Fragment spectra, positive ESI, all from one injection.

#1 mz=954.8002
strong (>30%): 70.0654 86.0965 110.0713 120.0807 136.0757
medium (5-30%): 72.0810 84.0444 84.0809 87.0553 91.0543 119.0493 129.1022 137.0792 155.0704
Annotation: Fragments with one fitting formula: 155.0704 C8H11O3+, 120.0807 C8H10N+, 91.0543 C7H7+, 87.0553 C3H7N2O+, 86.0965 C5H12N+, 84.0809 C5H10N+, 84.0444 C4H6NO+, 72.0810 C4H10N+, 70.0654 C4H8N+. Possible markers: 120.0807 (phenylalanine immonium), 86.0965 (leucine or isoleucine immonium), 84.0809 (lysine or pipecolate immonium). No formula scored well. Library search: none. RT = 303 s

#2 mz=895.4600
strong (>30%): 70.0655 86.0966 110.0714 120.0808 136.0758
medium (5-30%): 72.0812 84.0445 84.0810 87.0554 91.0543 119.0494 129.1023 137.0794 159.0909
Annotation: Fragments with one fitting formula: 159.0909 C10H11N2+, 136.0758 C8H10NO+, 129.1023 C6H13N2O+, 120.0808 C8H10N+, 91.0543 C7H7+, 87.0554 C3H7N2O+, 86.0966 C5H12N+, 84.0810 C5H10N+, 84.0445 C4H6NO+, 72.0812 C4H10N+, 70.0655 C4H8N+. Possible markers: 136.0758 (tyrosine immonium), 120.0808 (phenylalanine immonium), 91.0543 (benzyl or tropylium). No formula scored well. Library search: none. RT = 308 s

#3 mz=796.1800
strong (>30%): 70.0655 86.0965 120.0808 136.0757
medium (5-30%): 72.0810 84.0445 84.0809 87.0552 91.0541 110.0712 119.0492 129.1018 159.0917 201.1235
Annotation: Fragments with one fitting formula: 159.0917 C10H11N2+, 120.0808 C8H10N+, 91.0541 C7H7+, 87.0552 C3H7N2O+, 86.0965 C5H12N+, 84.0809 C5H10N+, 84.0445 C4H6NO+, 72.0810 C4H10N+, 70.0655 C4H8N+. Possible markers: 159.0917 (tryptophan immonium), 120.0808 (phenylalanine immonium), 86.0965 (leucine or isoleucine immonium). No formula scored well. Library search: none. RT = 322 s

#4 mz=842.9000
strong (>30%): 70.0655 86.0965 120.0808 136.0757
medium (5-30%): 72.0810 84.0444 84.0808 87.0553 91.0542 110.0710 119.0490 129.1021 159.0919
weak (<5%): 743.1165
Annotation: Fragments with one fitting formula: 159.0919 C10H11N2+, 120.0808 C8H10N+, 110.0710 C5H8N3+, 91.0542 C7H7+, 87.0553 C3H7N2O+, 86.0965 C5H12N+, 84.0808 C5H10N+, 84.0444 C4H6NO+, 72.0810 C4H10N+, 70.0655 C4H8N+. Possible markers: 120.0808 (phenylalanine immonium), 110.0710 (histidine immonium), 91.0542 (benzyl or tropylium). No formula scored well. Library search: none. RT = 324 s

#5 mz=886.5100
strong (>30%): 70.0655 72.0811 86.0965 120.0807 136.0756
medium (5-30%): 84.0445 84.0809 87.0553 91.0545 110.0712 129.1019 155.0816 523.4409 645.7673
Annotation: Fragments with one fitting formula: 155.0816 C7H11N2O2+, 120.0807 C8H10N+, 91.0545 C7H7+, 87.0553 C3H7N2O+, 86.0965 C5H12N+, 84.0809 C5H10N+, 84.0445 C4H6NO+, 72.0811 C4H10N+, 70.0655 C4H8N+. Possible markers: 120.0807 (phenylalanine immonium), 86.0965 (leucine or isoleucine immonium), 70.0655 (proline immonium). No formula scored well. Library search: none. RT = 324 s

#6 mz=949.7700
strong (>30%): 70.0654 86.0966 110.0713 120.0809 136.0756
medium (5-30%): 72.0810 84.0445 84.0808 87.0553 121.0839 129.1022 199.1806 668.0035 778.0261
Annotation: Fragments with one fitting formula: 120.0809 C8H10N+, 87.0553 C3H7N2O+, 86.0966 C5H12N+, 84.0808 C5H10N+, 84.0445 C4H6NO+, 72.0810 C4H10N+, 70.0654 C4H8N+. Possible markers: 120.0809 (phenylalanine immonium), 86.0966 (leucine or isoleucine immonium), 70.0654 (proline immonium). No formula scored well. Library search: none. RT = 325 s

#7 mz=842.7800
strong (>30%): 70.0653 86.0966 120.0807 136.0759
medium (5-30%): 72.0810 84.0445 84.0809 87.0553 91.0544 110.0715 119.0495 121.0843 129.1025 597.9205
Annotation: Fragments with one fitting formula: 136.0759 C8H10NO+, 129.1025 C6H13N2O+, 120.0807 C8H10N+, 91.0544 C7H7+, 87.0553 C3H7N2O+, 86.0966 C5H12N+, 84.0809 C5H10N+, 84.0445 C4H6NO+, 72.0810 C4H10N+, 70.0653 C4H8N+. Possible markers: 136.0759 (tyrosine immonium), 120.0807 (phenylalanine immonium), 86.0966 (leucine or isoleucine immonium). No formula scored well. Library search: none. RT = 337 s

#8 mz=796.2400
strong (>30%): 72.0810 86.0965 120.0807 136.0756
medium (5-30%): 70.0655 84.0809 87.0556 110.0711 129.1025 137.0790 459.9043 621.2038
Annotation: Fragments with one fitting formula: 129.1025 C6H13N2O+, 120.0807 C8H10N+, 110.0711 C5H8N3+, 87.0556 C3H7N2O+, 86.0965 C5H12N+, 84.0809 C5H10N+, 72.0810 C4H10N+, 70.0655 C4H8N+. Possible markers: 120.0807 (phenylalanine immonium), 86.0965 (leucine or isoleucine immonium), 84.0809 (lysine or pipecolate immonium). No formula scored well. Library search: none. RT = 341 s

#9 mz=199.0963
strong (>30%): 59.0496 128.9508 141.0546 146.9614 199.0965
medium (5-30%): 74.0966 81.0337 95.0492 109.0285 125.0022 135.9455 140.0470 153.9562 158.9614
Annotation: Ion formula C10H15O4+; adduct and structure open. A better scan would help confirm this. RT = 344 s.
Fragment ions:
  59.0496 C3H7O+ loss of C7H8O3
  81.0337 C5H5O+ loss of C5H10O3
  95.0492 C6H7O+ loss of C4H8O3
  109.0285 C6H5O2+ loss of C4H10O2
  140.0470 C7H8O3+•
  141.0546 C7H9O3+ loss of C3H6O
  199.0965 C10H15O4+ precursor

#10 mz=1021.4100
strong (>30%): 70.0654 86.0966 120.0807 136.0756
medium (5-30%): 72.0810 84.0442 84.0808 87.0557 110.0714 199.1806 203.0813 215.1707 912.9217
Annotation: Fragments with one fitting formula: 120.0807 C8H10N+, 87.0557 C3H7N2O+, 86.0966 C5H12N+, 84.0808 C5H10N+, 84.0442 C4H6NO+, 72.0810 C4H10N+, 70.0654 C4H8N+. Possible markers: 120.0807 (phenylalanine immonium), 86.0966 (leucine or isoleucine immonium), 70.0654 (proline immonium). No formula scored well. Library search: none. RT = 347 s

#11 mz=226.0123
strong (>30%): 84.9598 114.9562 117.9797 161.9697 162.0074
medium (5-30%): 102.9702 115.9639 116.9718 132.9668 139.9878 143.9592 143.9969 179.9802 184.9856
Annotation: Reads as inorganic or metal-containing ion. RT = 392 s

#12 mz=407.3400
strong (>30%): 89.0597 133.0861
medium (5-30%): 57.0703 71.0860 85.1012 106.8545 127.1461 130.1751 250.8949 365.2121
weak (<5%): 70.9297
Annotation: Fragments with one fitting formula: 133.0861 C6H13O3+, 89.0597 C4H9O2+, 85.1012 C6H13+, 71.0860 C5H11+, 57.0703 C4H9+. Possible markers: 133.0861 (polyethylene glycol unit), 89.0597 (polyethylene glycol unit). No formula scored well. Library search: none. RT = 419 s

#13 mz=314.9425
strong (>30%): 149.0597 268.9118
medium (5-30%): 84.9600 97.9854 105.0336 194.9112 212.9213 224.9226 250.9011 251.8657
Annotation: Reads as inorganic or metal-containing ion. RT = 431 s

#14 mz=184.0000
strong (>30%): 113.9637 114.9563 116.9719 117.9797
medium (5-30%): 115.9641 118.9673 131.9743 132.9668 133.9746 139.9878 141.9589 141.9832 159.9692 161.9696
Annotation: Reads as inorganic or metal-containing ion. RT = 468 s

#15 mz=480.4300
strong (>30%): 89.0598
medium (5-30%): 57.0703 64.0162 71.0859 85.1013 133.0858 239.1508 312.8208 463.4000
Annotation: Fragments with one fitting formula: 89.0598 C4H9O2+, 85.1013 C6H13+, 71.0859 C5H11+, 57.0703 C4H9+. Possible markers: 89.0598 (polyethylene glycol unit). No formula scored well. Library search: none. RT = 506 s

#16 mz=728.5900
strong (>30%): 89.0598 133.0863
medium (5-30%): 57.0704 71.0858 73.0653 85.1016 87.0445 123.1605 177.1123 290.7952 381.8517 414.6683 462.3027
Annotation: Tentatively CCCCCCCCCCCCCCCCCCOCCOCCOCCOCCOCCOCCOCCOCCOCCOCCO or a related isomer (C38H78O11, [M+NH4]+). RT = 535 s.
Ranked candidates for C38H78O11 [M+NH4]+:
  67% CCCCCCCCCCCCCCCCCCOCCOCCOCCOCCOCCOCCOCCOCCOCCOCCO
  33% none of these
Fragment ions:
  57.0704 C4H9+
  71.0858 C5H11+
  73.0653 C4H9O+
  85.1016 C6H13+
  87.0445 C4H7O2+

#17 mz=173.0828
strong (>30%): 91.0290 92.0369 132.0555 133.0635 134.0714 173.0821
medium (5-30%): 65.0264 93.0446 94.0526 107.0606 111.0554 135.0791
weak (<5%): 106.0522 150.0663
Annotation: Ion formula probably C9H9N4+. This spectrum alone may not be enough to confirm it. RT = 652 s.
Fragment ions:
  65.0264 C4H3N+•
  91.0290 C5H3N2+ loss of C4H6N2
  92.0369 C5H4N2+•
  93.0446 C5H5N2+ loss of C4H4N2
  107.0606 C6H7N2+ loss of C3H2N2
  132.0555 C7H6N3+ loss of C2H3N
  133.0635 C7H7N3+•
  134.0714 C7H8N3+ loss of C2HN
  173.0821 C9H9N4+ precursor

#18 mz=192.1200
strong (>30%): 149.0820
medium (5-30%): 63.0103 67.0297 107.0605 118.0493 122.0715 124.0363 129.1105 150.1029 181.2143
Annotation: Fragments with one fitting formula: 118.0493 C4H8NO3+. No formula scored well. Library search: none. RT = 690 s

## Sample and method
Source: Homo sapiens
Instrument: Q Exactive
Preparation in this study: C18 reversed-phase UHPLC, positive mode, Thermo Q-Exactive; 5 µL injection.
Time: 16:00
Method: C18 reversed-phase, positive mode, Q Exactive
Project: SEED - - part 1 Jan 2018
